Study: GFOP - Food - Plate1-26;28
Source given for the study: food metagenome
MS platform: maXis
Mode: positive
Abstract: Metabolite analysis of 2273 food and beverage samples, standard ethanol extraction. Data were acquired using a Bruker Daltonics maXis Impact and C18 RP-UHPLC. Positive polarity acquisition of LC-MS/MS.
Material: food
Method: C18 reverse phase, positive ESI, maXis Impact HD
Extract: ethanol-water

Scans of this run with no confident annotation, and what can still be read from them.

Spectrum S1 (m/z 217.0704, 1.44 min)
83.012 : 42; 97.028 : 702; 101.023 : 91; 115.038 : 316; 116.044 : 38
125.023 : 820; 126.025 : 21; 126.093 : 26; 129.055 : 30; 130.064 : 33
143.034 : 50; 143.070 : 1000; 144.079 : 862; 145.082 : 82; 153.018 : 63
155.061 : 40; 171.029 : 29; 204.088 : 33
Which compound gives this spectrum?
Likely formula C9H12O6 ([M+H]+, ion C9H13O6+). Confidence 0.85.
Peak assignments: 83.012 C4H3O2+; 97.028 C5H5O2+; 101.023 C4H5O3+; 115.038 C5H7O3+; 125.023 C6H5O3+; 143.034 C6H7O4+; 143.070 C7H11O3+; 153.018 C7H5O4+

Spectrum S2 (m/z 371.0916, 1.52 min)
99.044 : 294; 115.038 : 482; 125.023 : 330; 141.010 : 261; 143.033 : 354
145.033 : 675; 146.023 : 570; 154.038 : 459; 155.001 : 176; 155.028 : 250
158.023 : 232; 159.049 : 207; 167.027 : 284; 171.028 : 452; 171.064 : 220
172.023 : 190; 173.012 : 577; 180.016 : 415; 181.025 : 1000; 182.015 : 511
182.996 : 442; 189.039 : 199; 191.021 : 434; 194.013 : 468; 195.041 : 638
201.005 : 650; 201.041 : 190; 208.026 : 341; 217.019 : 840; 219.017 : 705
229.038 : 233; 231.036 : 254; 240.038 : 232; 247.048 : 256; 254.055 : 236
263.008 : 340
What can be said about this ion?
Low-mass fragments fit 115.038 C5H7O3+, 99.044 C5H7O2+.

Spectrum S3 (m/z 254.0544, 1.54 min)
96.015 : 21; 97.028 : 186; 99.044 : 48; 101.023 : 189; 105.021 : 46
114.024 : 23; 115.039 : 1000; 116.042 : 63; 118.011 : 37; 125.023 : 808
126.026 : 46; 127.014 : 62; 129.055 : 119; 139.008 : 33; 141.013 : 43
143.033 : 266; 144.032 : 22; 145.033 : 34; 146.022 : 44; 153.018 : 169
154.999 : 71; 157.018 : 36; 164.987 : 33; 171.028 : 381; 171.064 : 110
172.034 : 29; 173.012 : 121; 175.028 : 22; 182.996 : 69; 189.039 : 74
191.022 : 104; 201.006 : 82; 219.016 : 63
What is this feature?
Low-mass fragments fit 115.039 C5H7O3+, 101.023 C4H5O3+.

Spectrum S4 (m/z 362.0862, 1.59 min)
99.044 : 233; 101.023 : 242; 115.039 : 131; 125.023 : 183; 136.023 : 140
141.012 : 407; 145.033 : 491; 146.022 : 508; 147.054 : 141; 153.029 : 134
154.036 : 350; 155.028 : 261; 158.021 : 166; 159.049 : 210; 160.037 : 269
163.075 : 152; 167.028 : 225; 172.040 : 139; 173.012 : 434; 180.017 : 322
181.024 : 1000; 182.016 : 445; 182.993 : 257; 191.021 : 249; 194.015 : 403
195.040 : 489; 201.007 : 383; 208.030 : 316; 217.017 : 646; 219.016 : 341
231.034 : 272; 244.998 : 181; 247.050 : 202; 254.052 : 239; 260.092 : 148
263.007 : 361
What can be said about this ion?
Low-mass fragments fit 153.029 C6H5N2O3+, 125.023 C6H5O3+, 115.039 C5H7O3+, 101.023 C4H5O3+, 99.044 C5H7O2+.

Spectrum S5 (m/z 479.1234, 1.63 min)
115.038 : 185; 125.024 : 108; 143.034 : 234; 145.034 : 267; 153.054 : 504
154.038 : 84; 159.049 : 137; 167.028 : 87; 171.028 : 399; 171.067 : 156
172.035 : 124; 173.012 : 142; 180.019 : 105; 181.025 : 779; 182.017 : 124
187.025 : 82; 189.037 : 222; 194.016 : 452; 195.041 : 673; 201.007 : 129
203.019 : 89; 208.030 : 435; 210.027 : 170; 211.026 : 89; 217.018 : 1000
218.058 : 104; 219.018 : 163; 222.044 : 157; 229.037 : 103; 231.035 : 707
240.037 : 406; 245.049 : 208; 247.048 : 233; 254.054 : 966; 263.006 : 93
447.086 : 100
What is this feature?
Low-mass fragments fit 153.054 C8H9O3+, 125.024 C6H5O3+.

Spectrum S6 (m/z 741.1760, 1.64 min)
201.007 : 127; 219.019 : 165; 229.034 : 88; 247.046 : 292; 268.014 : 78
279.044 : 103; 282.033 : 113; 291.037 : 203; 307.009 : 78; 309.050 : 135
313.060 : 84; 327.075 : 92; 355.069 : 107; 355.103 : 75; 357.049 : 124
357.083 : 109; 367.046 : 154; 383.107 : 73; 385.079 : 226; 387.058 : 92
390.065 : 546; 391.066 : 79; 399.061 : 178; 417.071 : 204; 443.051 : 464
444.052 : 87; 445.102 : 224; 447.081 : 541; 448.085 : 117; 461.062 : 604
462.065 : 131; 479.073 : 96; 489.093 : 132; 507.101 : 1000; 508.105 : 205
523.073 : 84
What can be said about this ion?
Neutral losses: C12H20O10 to 417.071. Formula candidates: C34H33N2O17+, score 0.12.

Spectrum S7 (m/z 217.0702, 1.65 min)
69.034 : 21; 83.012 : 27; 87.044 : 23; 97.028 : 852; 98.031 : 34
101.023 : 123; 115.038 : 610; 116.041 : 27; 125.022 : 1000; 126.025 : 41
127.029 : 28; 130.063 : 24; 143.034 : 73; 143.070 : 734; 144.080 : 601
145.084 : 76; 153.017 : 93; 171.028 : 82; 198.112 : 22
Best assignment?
Likely formula C9H12O6 ([M+H]+, ion C9H13O6+). Confidence 0.86.
Peak assignments: 97.028 C5H5O2+; 101.023 C4H5O3+; 115.038 C5H7O3+; 125.022 C6H5O3+; 143.034 C6H7O4+; 143.070 C7H11O3+; 153.017 C7H5O4+; 171.028 C7H7O5+

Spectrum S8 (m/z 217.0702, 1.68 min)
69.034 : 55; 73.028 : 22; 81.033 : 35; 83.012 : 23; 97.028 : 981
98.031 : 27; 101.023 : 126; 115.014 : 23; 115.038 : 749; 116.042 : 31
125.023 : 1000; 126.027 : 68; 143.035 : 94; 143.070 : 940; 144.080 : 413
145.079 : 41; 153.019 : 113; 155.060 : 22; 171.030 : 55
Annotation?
Likely formula C9H12O6 ([M+H]+, ion C9H13O6+). Confidence 0.86.
Peak assignments: 69.034 C4H5O+; 97.028 C5H5O2+; 101.023 C4H5O3+; 115.038 C5H7O3+; 125.023 C6H5O3+; 143.070 C7H11O3+; 153.019 C7H5O4+

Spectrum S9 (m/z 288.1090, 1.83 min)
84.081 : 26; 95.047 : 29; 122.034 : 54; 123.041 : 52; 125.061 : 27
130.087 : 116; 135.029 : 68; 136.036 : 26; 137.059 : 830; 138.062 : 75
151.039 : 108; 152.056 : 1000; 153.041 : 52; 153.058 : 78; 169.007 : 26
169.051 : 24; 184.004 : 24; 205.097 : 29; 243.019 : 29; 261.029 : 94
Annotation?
Formula candidates: C13H14N5O3+, score 0.71. The first would be C13H13N5O3 as [M+H]+. Assuming C13H14N5O3+: assigned ions: 153.041 C5H5N4O2+, 152.056 C5H6N5O+, 151.039 C8H7O3+, 137.059 C8H9O2+, 122.034 C5H4N3O+.

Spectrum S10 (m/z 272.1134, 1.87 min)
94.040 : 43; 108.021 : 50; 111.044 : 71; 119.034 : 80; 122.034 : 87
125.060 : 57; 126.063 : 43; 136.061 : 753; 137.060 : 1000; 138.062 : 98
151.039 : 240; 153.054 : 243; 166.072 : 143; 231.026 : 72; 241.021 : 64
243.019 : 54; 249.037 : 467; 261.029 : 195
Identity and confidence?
Low-mass fragments fit 137.060 C8H9O2+, 125.060 C7H9O2+, 122.034 C5H4N3O+, 111.044 C6H7O2+.

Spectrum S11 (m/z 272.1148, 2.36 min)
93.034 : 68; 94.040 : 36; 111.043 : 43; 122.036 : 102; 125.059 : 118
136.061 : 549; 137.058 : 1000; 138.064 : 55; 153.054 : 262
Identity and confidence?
Best ion formula, uncertain: C13H14N5O2+. Confidence 0.51.
Peak assignments: 93.034 C6H5O+; 111.043 C6H7O2+; 122.036 C7H6O2+•; 125.059 C7H9O2+; 136.061 C5H6N5+; 137.058 C8H9O2+; 153.054 C6H7N3O2+•

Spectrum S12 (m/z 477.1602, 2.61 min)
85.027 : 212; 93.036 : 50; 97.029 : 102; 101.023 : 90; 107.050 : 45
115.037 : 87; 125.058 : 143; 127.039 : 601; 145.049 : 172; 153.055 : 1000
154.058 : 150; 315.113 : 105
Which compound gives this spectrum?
Likely formula C20H28O13 ([M+H]+, ion C20H29O13+). This ion alone may not settle the call. Confidence 0.84.
Peak assignments: 85.027 C4H5O2+; 97.029 C5H5O2+; 101.023 C4H5O3+; 107.050 C7H7O+; 125.058 C7H9O2+; 127.039 C6H7O3+; 145.049 C6H9O4+; 153.055 C8H9O3+

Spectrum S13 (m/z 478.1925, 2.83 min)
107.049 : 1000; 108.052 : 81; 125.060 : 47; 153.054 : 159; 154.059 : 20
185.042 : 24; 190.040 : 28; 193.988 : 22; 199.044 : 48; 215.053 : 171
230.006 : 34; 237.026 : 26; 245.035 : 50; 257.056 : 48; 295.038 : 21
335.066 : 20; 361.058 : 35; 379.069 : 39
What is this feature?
Likely formula C20H28O12 ([M+NH4]+, ion C20H32NO12+). Confidence 0.86.
Peak assignments: 107.049 C7H7O+; 125.060 C7H9O2+; 153.054 C8H9O3+; 199.044 C5H11O8+

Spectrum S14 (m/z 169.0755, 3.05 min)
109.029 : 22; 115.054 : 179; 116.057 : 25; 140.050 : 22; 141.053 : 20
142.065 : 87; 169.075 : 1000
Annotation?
Tentatively Norharman, c1ccc2c(c1)[nH]c1cnccc12 (C11H8N2, [M+H]+). Confidence 0.58.
Peak assignments: 115.054 C9H7+; 140.050 C10H6N+; 142.065 C10H8N+; 169.075 C11H9N2+ (precursor)
Candidates for C11H8N2 [M+H]+, with the chance of each: Norharman, c1ccc2c(c1)[nH]c1cnccc12: 0.58; 5-Carboline, c1ccc2c(c1)[nH]c1ccncc12: 0.05; other: 0.37

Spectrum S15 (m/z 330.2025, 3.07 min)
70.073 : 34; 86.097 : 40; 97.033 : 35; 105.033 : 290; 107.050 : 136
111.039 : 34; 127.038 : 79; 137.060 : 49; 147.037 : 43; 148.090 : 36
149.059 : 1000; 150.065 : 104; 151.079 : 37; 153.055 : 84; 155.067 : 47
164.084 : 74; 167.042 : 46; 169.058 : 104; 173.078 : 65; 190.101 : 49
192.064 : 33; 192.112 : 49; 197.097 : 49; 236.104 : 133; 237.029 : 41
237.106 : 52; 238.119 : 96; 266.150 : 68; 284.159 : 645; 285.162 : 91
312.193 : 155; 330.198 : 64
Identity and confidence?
Neutral losses: C2H6O to 284.159. Formula candidates: C15H28N3O5+, score 0.61. The first would be C15H27N3O5 as [M+H]+. Assuming C15H28N3O5+: assigned ions: 284.159 C13H22N3O4+, 149.059 C9H9O2+, 137.060 C8H9O2+, 127.038 C6H7O3+, 105.033 C7H5O+.

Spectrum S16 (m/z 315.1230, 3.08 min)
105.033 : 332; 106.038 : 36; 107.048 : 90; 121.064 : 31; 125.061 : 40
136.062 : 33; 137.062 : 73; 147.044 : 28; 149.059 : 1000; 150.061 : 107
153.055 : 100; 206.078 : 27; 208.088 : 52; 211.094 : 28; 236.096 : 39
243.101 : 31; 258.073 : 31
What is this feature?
Likely Diethylene glycol dibenzoate, O=C(OCCOCCOC(=O)c1ccccc1)c1ccccc1 (C18H18O5, [M+H]+). Confidence 0.81.
Peak assignments: 105.033 C7H5O+ benzoyl; 107.048 C7H7O+ (*C(=O)c1ccccc1); 149.059 C9H9O2+ (*CCOC(=O)c1ccccc1); 153.055 C8H9O3+
Candidates for C18H18O5 [M+H]+, with the chance of each: Diethylene glycol dibenzoate, O=C(OCCOCCOC(=O)c1ccccc1)c1ccccc1: 0.81; other: 0.19
